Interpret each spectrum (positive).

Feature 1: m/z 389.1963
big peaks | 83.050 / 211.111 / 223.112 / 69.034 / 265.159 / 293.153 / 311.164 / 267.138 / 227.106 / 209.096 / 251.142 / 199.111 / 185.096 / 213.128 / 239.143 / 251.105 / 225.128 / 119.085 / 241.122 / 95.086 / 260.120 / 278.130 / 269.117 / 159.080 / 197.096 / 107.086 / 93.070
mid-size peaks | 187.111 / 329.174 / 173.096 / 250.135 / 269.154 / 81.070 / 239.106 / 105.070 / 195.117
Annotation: Fragments with one fitting formula: 119.085 C9H11+, 107.086 C8H11+, 105.070 C8H9+, 95.086 C7H11+, 93.070 C7H9+, 83.050 C5H7O+, 81.070 C6H9+, 69.034 C4H5O+. Observed at 6.1 min.

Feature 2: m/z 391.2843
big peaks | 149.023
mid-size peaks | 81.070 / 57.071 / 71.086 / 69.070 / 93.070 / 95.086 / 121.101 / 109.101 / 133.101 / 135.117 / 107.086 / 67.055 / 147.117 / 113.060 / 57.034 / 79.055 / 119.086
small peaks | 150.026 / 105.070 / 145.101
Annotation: Fragments with one fitting formula: 119.086 C9H11+, 113.060 C6H9O2+, 109.101 C8H13+, 107.086 C8H11+, 95.086 C7H11+, 93.070 C7H9+, 81.070 C6H9+, 79.055 C6H7+, 71.086 C5H11+, 69.070 C5H9+, 67.055 C5H7+, 57.071 C4H9+, 57.034 C3H5O+. Observed at 6.7 min.

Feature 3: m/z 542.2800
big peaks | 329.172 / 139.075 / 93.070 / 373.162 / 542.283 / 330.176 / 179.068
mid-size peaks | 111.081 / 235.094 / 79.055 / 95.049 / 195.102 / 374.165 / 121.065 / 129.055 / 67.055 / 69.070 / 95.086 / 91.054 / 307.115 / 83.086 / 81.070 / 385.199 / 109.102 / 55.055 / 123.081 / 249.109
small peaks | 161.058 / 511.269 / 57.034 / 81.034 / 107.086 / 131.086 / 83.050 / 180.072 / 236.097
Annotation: Fragments with one fitting formula: 129.055 C6H9O3+, 123.081 C8H11O+, 121.065 C8H9O+, 111.081 C7H11O+, 109.102 C8H13+, 95.086 C7H11+, 95.049 C6H7O+, 93.070 C7H9+, 91.054 C7H7+, 83.086 C6H11+, 81.070 C6H9+, 79.055 C6H7+, 69.070 C5H9+, 67.055 C5H7+, 55.055 C4H7+. Observed at 6.3 min.

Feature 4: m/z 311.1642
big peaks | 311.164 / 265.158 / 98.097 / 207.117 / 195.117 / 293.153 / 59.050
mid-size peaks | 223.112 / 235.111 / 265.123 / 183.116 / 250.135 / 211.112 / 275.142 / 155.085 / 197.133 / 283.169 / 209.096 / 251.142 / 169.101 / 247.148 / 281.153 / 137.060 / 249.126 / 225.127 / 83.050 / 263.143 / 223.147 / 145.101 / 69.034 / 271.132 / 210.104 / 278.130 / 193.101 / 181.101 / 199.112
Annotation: Fragments with one fitting formula: 169.101 C13H13+, 155.085 C12H11+, 98.097 C6H12N+, 83.050 C5H7O+, 69.034 C4H5O+, 59.050 C3H7O+. Observed at 6.1 min.

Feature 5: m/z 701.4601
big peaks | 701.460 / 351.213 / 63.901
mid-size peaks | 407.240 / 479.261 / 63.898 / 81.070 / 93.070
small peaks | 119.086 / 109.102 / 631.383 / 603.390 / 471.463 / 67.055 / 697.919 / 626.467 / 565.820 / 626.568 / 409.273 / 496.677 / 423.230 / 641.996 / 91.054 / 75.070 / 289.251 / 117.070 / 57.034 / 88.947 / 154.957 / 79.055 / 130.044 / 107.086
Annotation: Fragments with one fitting formula: 119.086 C9H11+, 117.070 C9H9+, 109.102 C8H13+, 107.086 C8H11+, 93.070 C7H9+, 91.054 C7H7+, 81.070 C6H9+, 79.055 C6H7+, 57.034 C3H5O+. Observed at 6.4 min.

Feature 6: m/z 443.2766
big peaks | 95.086 / 109.101 / 121.101 / 81.070 / 135.117 / 107.086 / 123.117 / 119.086 / 93.070 / 133.101 / 147.117 / 149.132 / 285.221 / 69.070 / 161.132 / 205.159 / 177.163
mid-size peaks | 167.143 / 145.101 / 67.055 / 175.148 / 137.132 / 163.148 / 105.070 / 187.148 / 163.111 / 159.117 / 71.050 / 201.163 / 83.086 / 173.132 / 203.180 / 191.179 / 57.070 / 127.112 / 55.055
Annotation: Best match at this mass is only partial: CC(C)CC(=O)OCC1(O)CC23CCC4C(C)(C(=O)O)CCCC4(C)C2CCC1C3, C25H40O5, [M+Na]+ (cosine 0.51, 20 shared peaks). Fragments with one fitting formula: 173.132 C13H17+, 163.148 C12H19+, 159.117 C12H15+, 149.132 C11H17+, 137.132 C10H17+, 127.112 C8H15O+, 119.086 C9H11+, 109.101 C8H13+, 107.086 C8H11+, 105.070 C8H9+, 95.086 C7H11+, 93.070 C7H9+, 83.086 C6H11+, 81.070 C6H9+, 71.050 C4H7O+, 69.070 C5H9+, 67.055 C5H7+, 57.070 C4H9+, 55.055 C4H7+. Observed at 6.7 min.

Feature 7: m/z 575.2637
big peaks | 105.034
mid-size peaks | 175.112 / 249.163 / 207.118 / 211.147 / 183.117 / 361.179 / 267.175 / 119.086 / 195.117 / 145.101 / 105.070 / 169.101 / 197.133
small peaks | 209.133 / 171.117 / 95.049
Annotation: Fragments with one fitting formula: 169.101 C13H13+, 119.086 C9H11+, 105.070 C8H9+. Observed at 6.5 min.

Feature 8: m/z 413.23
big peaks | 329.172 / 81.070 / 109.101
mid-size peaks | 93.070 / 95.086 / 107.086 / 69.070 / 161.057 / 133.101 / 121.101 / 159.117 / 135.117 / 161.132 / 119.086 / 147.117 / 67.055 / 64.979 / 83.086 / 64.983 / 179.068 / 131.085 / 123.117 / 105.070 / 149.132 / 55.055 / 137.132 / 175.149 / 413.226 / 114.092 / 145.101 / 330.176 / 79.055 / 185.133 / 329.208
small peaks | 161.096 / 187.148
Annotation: Fragments with one fitting formula: 161.132 C12H17+, 159.117 C12H15+, 131.085 C10H11+, 119.086 C9H11+, 114.092 C6H12NO+, 109.101 C8H13+, 107.086 C8H11+, 105.070 C8H9+, 95.086 C7H11+, 93.070 C7H9+, 83.086 C6H11+, 81.070 C6H9+, 79.055 C6H7+, 69.070 C5H9+, 67.055 C5H7+, 55.055 C4H7+. Observed at 6.5 min.

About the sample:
Organism: Euphorbiaceae
Instrument: Q-Exactive Plus
Preparation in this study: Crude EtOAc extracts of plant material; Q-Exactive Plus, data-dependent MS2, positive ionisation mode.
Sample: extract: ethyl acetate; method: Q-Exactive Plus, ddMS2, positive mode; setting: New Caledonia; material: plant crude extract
Dataset: New Caledonian Euphorbiaceae part1
MassIVE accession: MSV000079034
